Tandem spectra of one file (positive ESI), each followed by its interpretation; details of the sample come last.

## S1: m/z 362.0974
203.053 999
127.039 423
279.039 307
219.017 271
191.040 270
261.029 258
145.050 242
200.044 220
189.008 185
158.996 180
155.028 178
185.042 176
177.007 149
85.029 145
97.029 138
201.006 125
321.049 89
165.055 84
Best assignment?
Neutral losses: C6H10O5 to 200.044. Fragments with one fitting formula: 145.050 C6H9O4+, 127.039 C6H7O3+, 97.029 C5H5O2+, 85.029 C4H5O2+. No confident formula. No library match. tR 20 s.

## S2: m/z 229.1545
142.086 999 C7H12NO2+
229.155 817 C11H21N2O3+ precursor
70.066 125 C4H8N+
143.090 100
114.056 80 C5H8NO2+
170.081 53 C8H12NO3+
124.078 52
Annotation?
[M]+ of C11H21N2O3; best candidate, uncertain: Tmap, CC(C(=O)N1CCCC1C(=O)[O-])[N+](C)(C)C. (p = 0.68). tR 20 s.
Structure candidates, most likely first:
- Tmap, CC(C(=O)N1CCCC1C(=O)[O-])[N+](C)(C)C as [M]+ (68%)
- C[N+](C)(C)CCC(=O)N1CCCC1C(=O)O as [M]+ (in silico) (3%)
- other (29%)

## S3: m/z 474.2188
132.102 999 C6H14NO2+
86.096 289 C5H12N+
133.060 215
133.109 81
200.043 71
191.040 64
281.068 51
209.050 47
399.076 40
Best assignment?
Ion formula probably C18H36NO13+. This ion alone may not settle the call. (p = 0.62). tR 23 s.

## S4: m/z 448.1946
259.118 999 C12H19O6+
406.173 340 C18H24N5O6+
448.198 338 C19H26N7O6+ precursor
302.127 263 C16H18N2O4+•
284.117 179 C16H16N2O3+•
260.122 129
301.141 117
259.084 68 C12H11N4O3+
230.088 67 C7H12N5O4+
What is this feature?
[M+H]+ of C19H25N7O6; best candidate, uncertain: NC1=NC2NCC(CNc3ccc(C(=O)NC(CCC(=O)O)C(=O)O)cc3)NC2C(=O)N1. Class: Carboxylic acids and derivatives. (p = 0.58). tR 118 s.
Structure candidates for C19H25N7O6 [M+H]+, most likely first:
- NC1=NC2NCC(CNc3ccc(C(=O)NC(CCC(=O)O)C(=O)O)cc3)NC2C(=O)N1 (58%)
- other (42%)

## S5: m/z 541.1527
379.100 999 C16H20NaO9+
541.153 494 C22H30NaO14+ precursor
380.103 244
177.054 226 C10H9O3+
203.052 150 C6H12NaO6+
185.043 52 C6H10NaO5+
178.058 49
325.062 46 C7H17O14+
Which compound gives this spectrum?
Tentatively COc1cc(C=CC(=O)OCC2OC(CO)(OC3OC(CO)C(O)C(O)C3O)C(O)C2O)ccc1O or a related isomer (C22H30O14, [M+Na]+). Class: Cinnamic acids and derivatives. (p = 0.52). tR 200 s.
Structure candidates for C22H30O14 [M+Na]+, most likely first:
- Arillatose B, COc1cc(C=CC(=O)OCC2OC(OC3(CO)OC(CO)C(O)C3O)C(O)C(O)C2O)ccc1O (17%)
- COc1cc(C=CC(=O)OCC2OC(CO)(OC3OC(CO)C(O)C(O)C3O)C(O)C2O)ccc1O (6%)
- Sibiricose A5, COc1cc(C=CC(=O)OC2C(O)C(CO)OC2(CO)OC2OC(CO)C(O)C(O)C2O)ccc1O (5%)
- other (72%)

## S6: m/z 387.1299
207.065 999 C11H11O4+
175.039 793 C10H7O3+
147.044 406 C9H7O2+
208.069 114
119.049 82 C8H7O+
176.042 67
351.105 46
179.070 45 C10H11O3+
Annotation?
[M+H]+ of C17H22O10; probably Sinapoylhexoside, COc1cc(C=CC(=O)OC2OC(CO)C(O)C(O)C2O)cc(OC)c1O or a near isomer. Class: Cinnamic acids and derivatives. (p = 0.78). tR 205 s.
Structure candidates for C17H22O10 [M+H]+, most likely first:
- COc1cc(C=CC(=O)OCC2OC(O)C(O)C(O)C2O)cc(OC)c1O (11%)
- Sinapoylhexoside, COc1cc(C=CC(=O)OC2OC(CO)C(O)C(O)C2O)cc(OC)c1O (10%)
- other (79%)

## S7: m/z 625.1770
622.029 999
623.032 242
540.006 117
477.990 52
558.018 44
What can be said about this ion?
Composition C28H33O16+; not identified further. Some main peaks are unassigned, so the spectrum may be mixed. tR 224 s.

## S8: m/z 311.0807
156.077 999 C6H10N3O2+ (piece *Nc1cc(OC)nc(OC)n1)
156.012 414 C6H6NO2S+ (piece *S(=O)(=O)c1ccc(N)cc1)
108.045 339 C6H6NO+
311.081 216 C12H15N4O4S+ precursor
92.050 173 C6H6N+ (piece *c1ccc(N)cc1)
154.060 121
245.103 113 C12H13N4O2+
218.023 91 C6H8N3O4S+ (piece *S(=O)(=O)Nc1cc(OC)nc(OC)n1)
155.068 89
173.059 69
157.079 62
230.080 48
Identity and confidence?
Likely Sulfadimethoxine, COc1cc(NS(=O)(=O)c2ccc(N)cc2)nc(OC)n1 (C12H14N4O4S, [M+H]+). Class: Benzene and substituted derivatives. (p = 0.79). tR 261 s.
Structure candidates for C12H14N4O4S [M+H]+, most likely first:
- Sulfadimethoxine, COc1cc(NS(=O)(=O)c2ccc(N)cc2)nc(OC)n1 (79%)
- sulphamoprine, COc1cc(OC)nc(NS(=O)(=O)c2ccc(N)cc2)n1 (9%)
- Sulfadoxine, COc1ncnc(NS(=O)(=O)c2ccc(N)cc2)c1OC (5%)
- other (7%)

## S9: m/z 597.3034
337.274 999 C21H37O3+
338.277 257
155.010 152 C3H8O5P+
173.020 59
263.236 56
261.036 44
Identity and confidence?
A weak lead: LPI 18:2, C27H49O12P, [M+H]+. (p = 0.67). tR 398 s.

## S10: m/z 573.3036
313.274 999 C19H37O3+
314.279 198
155.010 147 C3H8O5P+
98.985 49 H4O4P+
Identity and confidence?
Likely the lipid LPI 16:0 (C25H49O12P, [M+H]+). (p = 0.90). tR 412 s.

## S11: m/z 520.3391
184.073 999 C5H15NO4P+
104.107 294 C5H14NO+
520.340 133 C26H51NO7P+ precursor
313.274 84 C19H37O3+
146.982 67
185.077 57
124.999 55 C2H6O4P+
339.289 55
86.098 55
337.277 53
462.237 50
What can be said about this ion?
A weak lead: LPC 18:2, C26H50NO7P, [M+H]+. (p = 0.54). tR 415 s.

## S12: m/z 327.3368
310.310 999 C20H40NO+
311.314 269
327.336 160 C20H43N2O+ precursor
72.080 95 C4H10N+
256.270 81
95.084 47
81.067 46
239.238 43 C16H31O+
What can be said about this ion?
C20H43N2O+; most likely C20H42N2O as [M+H]+. No structure assigned. Class: Fatty Acyls. (p = 0.99). tR 416 s.
Structure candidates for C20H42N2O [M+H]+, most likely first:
- palmitoylputrescine, CCCCCCCCCCCCCCCC(=O)NCCCCN (30%)
- N-(2-aminoethyl)octadecanamide, CCCCCCCCCCCCCCCCCC(=O)NCCN (4%)
- other (66%)

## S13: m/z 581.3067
155.010 999 C3H8O5P+
339.289 358
265.253 194 C18H33O+
317.064 86 C9H18O10P+
98.984 77 H4O4P+
109.099 56
266.258 56
247.242 53
135.117 50 C10H15+
149.133 48 C11H17+
340.293 47
95.087 42
Best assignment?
A weak lead: LPI 18:1, C27H51O12P, [M+H-H2O]+. (p = 0.54). tR 418 s.

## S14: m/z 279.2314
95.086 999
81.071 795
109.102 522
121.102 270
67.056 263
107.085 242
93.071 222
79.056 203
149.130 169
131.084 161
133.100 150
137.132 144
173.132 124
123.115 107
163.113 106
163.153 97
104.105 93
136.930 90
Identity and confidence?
Composition C18H31O2+; not identified further. A better scan would help confirm this. tR 423 s.

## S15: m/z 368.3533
309.279 999 C20H37O2+
310.283 213
368.353 102 C23H46NO2+ precursor
106.050 73
324.329 42
Identity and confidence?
A weak lead: FA 18:1 ester of choline, C23H46NO2, [M]+. A better scan would help confirm this. (p = 0.54). tR 473 s.

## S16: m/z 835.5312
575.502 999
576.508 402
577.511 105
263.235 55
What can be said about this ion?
Composition C43H80O13P+; not identified further. tR 494 s.

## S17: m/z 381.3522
145.103 999
159.116 819 C12H15+
381.353 817 C28H45+ precursor
133.102 666 C10H13+
81.071 488
105.069 468 C8H9+
147.118 440
95.086 367 C7H11+
109.101 335 C8H13+
157.105 331
173.133 326 C13H17+
135.117 322 C10H15+
119.087 317 C9H11+
107.087 301
161.132 285 C12H17+
130.159 249
227.178 240
123.116 214 C9H15+
What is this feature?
Composition C28H45+; not identified further. Class: Steroids and steroid derivatives. A better scan would help confirm this. (p = 0.95). tR 570 s.

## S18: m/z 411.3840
109.102 999 C8H13+
159.117 160 C12H15+
110.105 153
395.367 103
161.132 82 C12H17+
81.072 62
199.143 58
173.132 49
147.118 46
What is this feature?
Ion formula probably C26H51O3+. Class: Fatty Acyls. A better scan would help confirm this. (p = 0.88). tR 588 s.

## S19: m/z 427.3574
427.357 999 C29H47O2+ precursor
109.101 404 C8H13+
83.086 187 C6H11+
409.347 185 C29H45O+
135.119 143
147.113 90
119.083 85
81.068 81
133.101 80 C10H13+
123.116 73
121.102 73 C9H13+
175.149 66 C13H19+
95.088 64
145.103 64
97.104 61
391.338 59
149.136 58
175.111 57 C12H15O+
What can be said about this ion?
Composition C29H47O2+; not identified further. A better scan would help confirm this. (p = 0.98). tR 590 s.
Structure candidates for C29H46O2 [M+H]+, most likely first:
- 7-Oxostigmasterol, CCC(C=CC(C)C1CCC2C3C(=O)C=C4CC(O)CCC4(C)C3CCC12C)C(C)C (16%)
- CC=C(CCC(C)C1CCC2C3=CC4OC45CC(O)CCC5(C)C3CCC21C)C(C)C (5%)
- CC=C(CCC(C)C1CCC2C3=C(CCC21C)C1(C)CCC(O)CC1CC3=O)C(C)C (4%)
- other (75%)

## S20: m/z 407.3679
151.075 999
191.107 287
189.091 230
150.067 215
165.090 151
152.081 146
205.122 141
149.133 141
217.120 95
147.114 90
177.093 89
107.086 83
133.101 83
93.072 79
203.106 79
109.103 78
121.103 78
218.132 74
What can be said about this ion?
Fragments with one fitting formula: 149.133 C11H17+, 133.101 C10H13+, 107.086 C8H11+. No confident formula. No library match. tR 592 s.

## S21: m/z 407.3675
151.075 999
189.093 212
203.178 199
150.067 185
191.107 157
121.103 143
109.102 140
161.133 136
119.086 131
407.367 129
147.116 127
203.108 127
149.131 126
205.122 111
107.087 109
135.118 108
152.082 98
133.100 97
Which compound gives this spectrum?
Ion formula probably C30H47+. The call may need more than this one scan. Some main peaks are unassigned, so the spectrum may be mixed. tR 594 s.

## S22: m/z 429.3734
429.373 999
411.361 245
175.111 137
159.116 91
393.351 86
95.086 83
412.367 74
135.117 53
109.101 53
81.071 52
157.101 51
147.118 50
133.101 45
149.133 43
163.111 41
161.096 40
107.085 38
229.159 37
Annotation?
C29H49O2+; most likely C29H48O2 as [M+H]+. No structure assigned. tR 598 s.

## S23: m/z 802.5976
184.073 999 C5H15NO4P+
802.595 168
661.611 123
662.617 79
185.075 57
What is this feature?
Likely the lipid PC 36:2;O (C44H84NO9P, [M+H]+). A better scan would help confirm this. (p = 0.86). tR 600 s.

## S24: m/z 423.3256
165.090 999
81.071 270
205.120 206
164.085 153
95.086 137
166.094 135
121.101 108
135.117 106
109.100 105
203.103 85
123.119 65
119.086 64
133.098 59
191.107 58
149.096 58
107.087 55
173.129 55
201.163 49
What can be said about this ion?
Ion formula probably C29H43O2+. A better scan would help confirm this. tR 609 s.

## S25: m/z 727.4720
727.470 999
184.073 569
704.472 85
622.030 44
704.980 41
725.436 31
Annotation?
Ranked ion formulas (unconfirmed): C50H63O4+ (score 0.13, explains 46%). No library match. tR 610 s.

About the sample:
Source given for the study: food metagenome
Instrument: maXis
Run details: food category: food_source_plant; extract: ethanol-water (19:1); setting: solid material, frozen; method: C18 reverse phase UHPLC, ESI positive, Bruker maXis impact HD; material: Rice_raw_brown
Title: GFOP - Food - Beverage - Data set 1
Keywords: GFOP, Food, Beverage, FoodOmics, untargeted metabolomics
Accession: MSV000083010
